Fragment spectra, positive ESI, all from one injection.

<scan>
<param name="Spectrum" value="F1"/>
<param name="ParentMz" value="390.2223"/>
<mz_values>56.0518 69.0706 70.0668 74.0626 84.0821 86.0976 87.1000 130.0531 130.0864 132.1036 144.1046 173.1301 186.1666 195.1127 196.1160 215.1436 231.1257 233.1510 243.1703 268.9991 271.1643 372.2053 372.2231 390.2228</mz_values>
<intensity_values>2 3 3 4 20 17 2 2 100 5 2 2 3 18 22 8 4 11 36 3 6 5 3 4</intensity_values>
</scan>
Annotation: C17H32N3O7+; most likely C17H31N3O7 as [M+H]+. No structure assigned. It comes off at 2.4 min.
Peaks: m/z 84.0821 C5H10N+ | m/z 86.0976 C5H12N+ | m/z 130.0864 C6H12NO2+ | m/z 195.1127 C10H15N2O2+ (C7H17NO5 lost) | m/z 215.1436 C15H19O+ (C2H13N3O6 lost) | m/z 233.1510 C10H21N2O4+ (C7H11NO3 lost) | m/z 243.1703 C12H23N2O3+ (C5H9NO4 lost) | m/z 271.1643 C13H23N2O4+ (C4H9NO3 lost) | m/z 390.2228 precursor

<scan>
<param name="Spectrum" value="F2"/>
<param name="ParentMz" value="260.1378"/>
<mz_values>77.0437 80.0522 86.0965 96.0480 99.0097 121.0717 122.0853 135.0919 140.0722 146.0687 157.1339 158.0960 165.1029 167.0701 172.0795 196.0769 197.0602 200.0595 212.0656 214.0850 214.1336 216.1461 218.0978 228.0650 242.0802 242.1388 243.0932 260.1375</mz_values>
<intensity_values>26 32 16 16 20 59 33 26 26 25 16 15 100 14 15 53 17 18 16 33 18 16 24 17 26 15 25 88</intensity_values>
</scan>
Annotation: Losses from the precursor: CH2O2 to 214.1336. Low-mass fragments fit 135.0919 C8H11N2+, 86.0965 C5H12N+. Commonly read as 86.0965 (leucine or isoleucine immonium), though other structures fit. It comes off at 2.5 min.

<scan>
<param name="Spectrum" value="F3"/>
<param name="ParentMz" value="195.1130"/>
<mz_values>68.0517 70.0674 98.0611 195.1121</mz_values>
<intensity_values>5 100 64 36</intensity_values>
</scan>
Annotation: Ion formula C10H15N2O2+; adduct and structure open. This scan alone may not settle the call. It comes off at 2.4 min.

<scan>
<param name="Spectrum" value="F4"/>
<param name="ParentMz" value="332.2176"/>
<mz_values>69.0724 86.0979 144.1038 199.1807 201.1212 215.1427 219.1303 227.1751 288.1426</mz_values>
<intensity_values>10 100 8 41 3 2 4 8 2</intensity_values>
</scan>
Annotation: Ion formula C15H30N3O5+; adduct and structure open. This scan alone may not settle the call. It comes off at 2.4 min.

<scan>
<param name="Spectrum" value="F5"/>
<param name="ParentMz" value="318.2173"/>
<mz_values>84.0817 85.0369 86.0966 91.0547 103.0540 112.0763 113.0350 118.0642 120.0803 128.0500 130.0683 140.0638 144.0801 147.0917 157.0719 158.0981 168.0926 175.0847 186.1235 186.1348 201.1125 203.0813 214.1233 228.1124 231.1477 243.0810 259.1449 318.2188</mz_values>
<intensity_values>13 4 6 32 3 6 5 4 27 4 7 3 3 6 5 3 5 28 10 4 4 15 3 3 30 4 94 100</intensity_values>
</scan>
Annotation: Losses from the precursor: C3H9N to 259.1449. Low-mass fragments fit 147.0917 C9H11N2+, 91.0547 C7H7+, 86.0966 C5H12N+, 84.0817 C5H10N+. Commonly read as 91.0547 (benzyl or tropylium), though other structures fit. It comes off at 2.4 min.

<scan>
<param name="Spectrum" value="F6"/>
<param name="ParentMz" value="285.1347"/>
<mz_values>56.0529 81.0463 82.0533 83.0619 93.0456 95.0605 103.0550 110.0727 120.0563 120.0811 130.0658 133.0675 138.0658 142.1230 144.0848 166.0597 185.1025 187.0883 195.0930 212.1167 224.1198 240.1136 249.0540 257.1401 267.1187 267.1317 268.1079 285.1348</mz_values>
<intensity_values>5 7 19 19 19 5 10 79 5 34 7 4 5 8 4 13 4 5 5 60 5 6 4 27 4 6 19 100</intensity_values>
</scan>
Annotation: Tentatively CYCLO(-HIS-PHE), O=C1NC(Cc2cnc[nH]2)C(=O)NC1Cc1ccccc1 or a related isomer (C15H16N4O2, [M+H]+). It comes off at 2.4 min.
Ranked candidates: CYCLO(-HIS-PHE), O=C1NC(Cc2cnc[nH]2)C(=O)NC1Cc1ccccc1 as [M+H]+: 69% | Phe-his, NC(Cc1ccccc1)C(=O)NC(Cc1cnc[nH]1)C(=O)O as [M+H-H2O]+: 9% | none of these: 22%
Peaks: m/z 93.0456 C5H5N2+ (C10H12N2O2 lost) | m/z 95.0605 C5H7N2+ (C10H10N2O2 lost) | m/z 103.0550 C8H7+ (C7H10N4O2 lost) | m/z 120.0563 C6H6N3+ (C9H11NO2 lost) | m/z 120.0811 C8H10N+ (C7H7N3O2 lost) | m/z 130.0658 C9H8N+ (C6H9N3O2 lost) | m/z 138.0658 C6H8N3O+ (C9H9NO lost) | m/z 185.1025 C7H13N4O2+ (C8H4 lost) | m/z 187.0883 C11H11N2O+ (C4H6N2O lost) | m/z 195.0930 C13H11N2+ (C2H6N2O2 lost) | m/z 224.1198 C14H14N3+ (CH3NO2 lost) | m/z 240.1136 C14H14N3O+ (CH3NO lost) | m/z 257.1401 C14H17N4O+ (CO lost) | m/z 268.1079 C15H14N3O2+ (NH3 lost) | m/z 285.1348 precursor

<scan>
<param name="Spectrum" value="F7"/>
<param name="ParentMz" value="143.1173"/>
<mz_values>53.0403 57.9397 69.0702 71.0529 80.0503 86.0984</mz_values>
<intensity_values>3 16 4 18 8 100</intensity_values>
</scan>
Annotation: Best ion formula, uncertain: C7H15N2O+. May be an in-source fragment. Much of the strong signal is not assigned to this ion. It comes off at 2.4 min.

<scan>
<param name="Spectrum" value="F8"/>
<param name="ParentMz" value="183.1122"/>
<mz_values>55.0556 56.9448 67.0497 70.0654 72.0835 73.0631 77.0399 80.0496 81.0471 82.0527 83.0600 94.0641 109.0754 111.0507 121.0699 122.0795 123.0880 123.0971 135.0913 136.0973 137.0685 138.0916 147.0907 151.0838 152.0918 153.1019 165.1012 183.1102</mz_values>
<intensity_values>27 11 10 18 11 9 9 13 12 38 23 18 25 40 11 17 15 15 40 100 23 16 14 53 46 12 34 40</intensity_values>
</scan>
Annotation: C9H15N2O2+; most likely C9H14N2O2 as [M+H]+. No structure assigned. Much of the strong signal is not assigned to this ion. It comes off at 2.4 min.

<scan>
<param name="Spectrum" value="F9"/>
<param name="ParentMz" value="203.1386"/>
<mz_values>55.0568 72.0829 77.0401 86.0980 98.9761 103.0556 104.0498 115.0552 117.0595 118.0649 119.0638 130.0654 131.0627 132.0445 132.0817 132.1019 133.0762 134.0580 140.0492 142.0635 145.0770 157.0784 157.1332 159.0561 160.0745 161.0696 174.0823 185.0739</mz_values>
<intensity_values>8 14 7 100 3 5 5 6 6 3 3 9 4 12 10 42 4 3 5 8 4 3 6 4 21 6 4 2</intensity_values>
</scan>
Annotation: C9H19N2O3+; most likely C9H18N2O3 as [M+H]+. No structure assigned. Much of the strong signal is not assigned to this ion. It comes off at 2.4 min.

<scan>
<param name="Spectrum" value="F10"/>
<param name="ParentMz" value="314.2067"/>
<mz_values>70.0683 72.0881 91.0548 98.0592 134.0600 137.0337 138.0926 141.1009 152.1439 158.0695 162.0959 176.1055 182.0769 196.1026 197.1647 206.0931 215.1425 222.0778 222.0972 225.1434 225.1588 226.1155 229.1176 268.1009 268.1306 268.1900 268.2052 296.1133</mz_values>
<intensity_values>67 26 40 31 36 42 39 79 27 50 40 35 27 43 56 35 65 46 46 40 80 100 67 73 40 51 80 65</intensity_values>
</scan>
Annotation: Best ion formula, uncertain: C15H28N3O4+. This scan alone may not settle the call. It comes off at 2.5 min.

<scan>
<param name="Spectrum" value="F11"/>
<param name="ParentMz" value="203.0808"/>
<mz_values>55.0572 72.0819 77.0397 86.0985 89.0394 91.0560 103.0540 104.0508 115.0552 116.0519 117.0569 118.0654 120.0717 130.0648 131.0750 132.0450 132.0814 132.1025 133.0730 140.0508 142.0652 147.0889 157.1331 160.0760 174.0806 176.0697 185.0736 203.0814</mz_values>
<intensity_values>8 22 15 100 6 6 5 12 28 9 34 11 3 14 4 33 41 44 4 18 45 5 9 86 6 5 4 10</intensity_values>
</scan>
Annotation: Best ion formula, uncertain: C11H11N2O2+. This spectrum alone may not be enough to confirm it. It comes off at 2.5 min.
Ranked candidates for C11H10N2O2 [M+H]+: Vasicinone, O=c1c2ccccc2nc2n1CCC2O: 26% | 2-(1H-1,4-benzodiazepin-3-yl)acetic acid, O=C(O)CC1=CNc2ccccc2C=N1: 3% | Imino-tryptophan, N=C(Cc1c[nH]c2ccccc12)C(=O)O: 3% | none of these: 68%
Peaks: m/z 77.0397 C6H5+ (C5H6N2O2 lost) | m/z 89.0394 C7H5+ (C4H6N2O2 lost) | m/z 103.0540 C8H7+ (C3H4N2O2 lost) | m/z 104.0508 C7H6N+ (C4H5NO2 lost) | m/z 115.0552 C9H7+ (C2H4N2O2 lost) | m/z 117.0569 C8H7N+• | m/z 118.0654 C8H8N+ (C3H3NO2 lost) | m/z 130.0648 C9H8N+ (C2H3NO2 lost) | m/z 132.0450 C8H6NO+ (C3H5NO lost) | m/z 132.0814 C9H10N+ (C2HNO2 lost) | m/z 140.0508 C10H6N+ (CH5NO2 lost) | m/z 142.0652 C10H8N+ (CH3NO2 lost) | m/z 160.0760 C10H10NO+ (HNCO lost) | m/z 203.0814 precursor

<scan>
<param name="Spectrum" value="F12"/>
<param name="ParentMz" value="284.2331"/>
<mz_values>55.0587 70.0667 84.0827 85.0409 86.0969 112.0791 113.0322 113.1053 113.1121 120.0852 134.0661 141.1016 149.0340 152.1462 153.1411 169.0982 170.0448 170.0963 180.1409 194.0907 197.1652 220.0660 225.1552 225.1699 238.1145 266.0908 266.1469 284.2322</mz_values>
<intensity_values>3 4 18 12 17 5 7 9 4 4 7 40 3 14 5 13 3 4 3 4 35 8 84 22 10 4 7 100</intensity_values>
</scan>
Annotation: Low-mass fragments fit 86.0969 C5H12N+, 85.0409 C3H5N2O+. Commonly read as 86.0969 (leucine or isoleucine immonium), though other structures fit. It comes off at 2.5 min.

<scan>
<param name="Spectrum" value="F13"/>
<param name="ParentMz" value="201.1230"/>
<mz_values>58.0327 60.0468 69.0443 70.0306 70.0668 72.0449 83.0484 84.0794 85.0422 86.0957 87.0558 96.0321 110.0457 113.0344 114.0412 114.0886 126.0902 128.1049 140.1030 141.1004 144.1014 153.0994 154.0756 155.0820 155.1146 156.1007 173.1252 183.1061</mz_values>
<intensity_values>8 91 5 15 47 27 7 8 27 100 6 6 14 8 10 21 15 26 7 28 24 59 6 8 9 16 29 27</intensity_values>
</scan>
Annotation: Ion formula C9H17N2O3+; adduct and structure open. This scan alone may not settle the call. Much of the strong signal is not assigned to this ion. It comes off at 2.4 min.

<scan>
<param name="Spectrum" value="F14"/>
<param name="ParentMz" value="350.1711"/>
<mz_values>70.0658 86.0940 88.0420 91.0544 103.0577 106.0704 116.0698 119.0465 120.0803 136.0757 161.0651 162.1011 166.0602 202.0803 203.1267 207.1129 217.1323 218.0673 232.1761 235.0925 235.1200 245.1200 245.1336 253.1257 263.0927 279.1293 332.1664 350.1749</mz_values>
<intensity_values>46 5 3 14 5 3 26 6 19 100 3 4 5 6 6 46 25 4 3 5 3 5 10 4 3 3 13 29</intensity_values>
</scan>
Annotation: Tentatively Ala-Tyr-Pro, CC(N)C(=O)NC(Cc1ccc(O)cc1)C(=O)N1CCCC1C(=O)O or a related isomer (C17H23N3O5, [M+H]+). It comes off at 2.4 min.
Ranked candidates for C17H23N3O5 [M+H]+: Tyr-Ala-Pro, CC(NC(=O)C(N)Cc1ccc(O)cc1)C(=O)N1CCCC1C(=O)O: 14% | Ala-Tyr-Pro, CC(N)C(=O)NC(Cc1ccc(O)cc1)C(=O)N1CCCC1C(=O)O: 10% | none of these: 76%
Peaks: m/z 70.0658 C4H8N+ | m/z 91.0544 C7H7+ | m/z 116.0698 C5H10NO2+ | m/z 119.0465 C3H7N2O3+ | m/z 120.0803 C8H10N+ | m/z 136.0757 C8H10NO+ | m/z 207.1129 C11H15N2O2+ (C6H9NO3 lost) | m/z 350.1749 precursor

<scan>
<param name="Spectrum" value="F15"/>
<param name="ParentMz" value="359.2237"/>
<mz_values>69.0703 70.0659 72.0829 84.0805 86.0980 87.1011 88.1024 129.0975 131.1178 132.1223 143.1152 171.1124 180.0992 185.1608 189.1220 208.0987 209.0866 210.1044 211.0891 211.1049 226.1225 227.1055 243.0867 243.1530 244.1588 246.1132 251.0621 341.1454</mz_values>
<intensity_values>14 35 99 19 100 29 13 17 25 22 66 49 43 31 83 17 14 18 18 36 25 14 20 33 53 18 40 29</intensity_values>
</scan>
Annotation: Low-mass fragments fit 84.0805 C5H10N+, 70.0659 C4H8N+, 69.0703 C5H9+. Commonly read as 84.0805 (lysine or pipecolate immonium), 70.0659 (proline immonium), though other structures fit. It comes off at 2.5 min.

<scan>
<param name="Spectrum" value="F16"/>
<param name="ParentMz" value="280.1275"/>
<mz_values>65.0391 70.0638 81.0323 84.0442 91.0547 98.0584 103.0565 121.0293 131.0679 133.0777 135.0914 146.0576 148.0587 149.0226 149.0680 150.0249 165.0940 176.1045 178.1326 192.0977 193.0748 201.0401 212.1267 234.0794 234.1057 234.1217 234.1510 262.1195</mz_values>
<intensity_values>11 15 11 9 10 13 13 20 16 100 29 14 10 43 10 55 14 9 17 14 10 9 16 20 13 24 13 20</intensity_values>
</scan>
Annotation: Losses from the precursor: CH2O2 to 234.1217. Low-mass fragments fit 91.0547 C7H7+, 84.0442 C4H6NO+, 65.0391 C5H5+. It comes off at 2.5 min.

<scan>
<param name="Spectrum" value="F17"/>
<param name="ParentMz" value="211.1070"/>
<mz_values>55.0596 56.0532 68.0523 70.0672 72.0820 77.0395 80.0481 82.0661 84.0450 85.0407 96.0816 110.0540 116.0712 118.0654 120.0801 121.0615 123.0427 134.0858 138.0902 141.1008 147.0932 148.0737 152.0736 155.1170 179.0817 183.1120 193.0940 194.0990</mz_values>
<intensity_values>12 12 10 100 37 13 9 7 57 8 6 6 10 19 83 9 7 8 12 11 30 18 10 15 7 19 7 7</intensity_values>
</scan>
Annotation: Best ion formula, uncertain: C10H15N2O3+. May be an in-source fragment. It comes off at 2.4 min.
Peaks: m/z 72.0820 C4H10N+ (C6H5NO3 lost) | m/z 77.0395 C6H5+ (C4H10N2O3 lost) | m/z 82.0661 C5H8N+ (C5H7NO3 lost) | m/z 84.0450 C4H6NO+ (C6H9NO2 lost) | m/z 85.0407 C3H5N2O+ (C7H10O2 lost) | m/z 96.0816 C6H10N+ (C4H5NO3 lost) | m/z 116.0712 C5H10NO2+ (C5H5NO lost) | m/z 118.0654 C8H8N+ (C2H7NO3 lost) | m/z 120.0801 C8H10N+ (C2H5NO3 lost) | m/z 121.0615 C3H9N2O3+ (C7H6 lost) | m/z 147.0932 C9H11N2+ (CH2O2 + H2O lost) | m/z 179.0817 C9H11N2O2+ (CH4O lost) | m/z 183.1120 C9H15N2O2+ (CO lost)

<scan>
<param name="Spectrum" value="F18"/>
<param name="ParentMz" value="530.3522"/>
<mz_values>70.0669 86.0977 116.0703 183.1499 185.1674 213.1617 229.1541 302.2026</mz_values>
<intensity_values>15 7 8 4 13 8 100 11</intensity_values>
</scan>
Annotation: Low-mass fragments fit 116.0703 C5H10NO2+, 86.0977 C5H12N+. It comes off at 2.5 min.

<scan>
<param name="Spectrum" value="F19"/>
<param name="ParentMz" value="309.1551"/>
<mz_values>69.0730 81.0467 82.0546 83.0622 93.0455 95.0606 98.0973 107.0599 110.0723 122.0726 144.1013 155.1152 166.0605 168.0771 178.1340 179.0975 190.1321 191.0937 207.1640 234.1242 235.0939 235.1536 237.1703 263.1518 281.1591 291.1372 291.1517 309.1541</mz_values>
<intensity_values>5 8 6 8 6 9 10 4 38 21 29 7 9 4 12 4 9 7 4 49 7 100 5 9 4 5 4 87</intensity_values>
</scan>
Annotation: Best ion formula, uncertain: C14H21N4O4+. It comes off at 2.4 min.
Peaks: m/z 93.0455 C5H5N2+ | m/z 95.0606 C5H7N2+ | m/z 98.0973 C6H12N+ | m/z 107.0599 C6H7N2+ | m/z 110.0723 C5H8N3+ (C9H13NO4 lost) | m/z 166.0605 C7H8N3O2+ (C7H13NO2 lost) | m/z 178.1340 C10H16N3+ (C4H5NO4 lost) | m/z 191.0937 C9H11N4O+ (C5H10O3 lost) | m/z 234.1242 C12H16N3O2+ (C2H5NO2 lost) | m/z 237.1703 C12H21N4O+ (C2O3 lost) | m/z 263.1518 C13H19N4O2+ (CH2O2 lost) | m/z 309.1541 precursor

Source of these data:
Source given for the study: vinegar
MS platform: Agilent 5977B,  TripleTOF5600
Material: commercial vinegar
Data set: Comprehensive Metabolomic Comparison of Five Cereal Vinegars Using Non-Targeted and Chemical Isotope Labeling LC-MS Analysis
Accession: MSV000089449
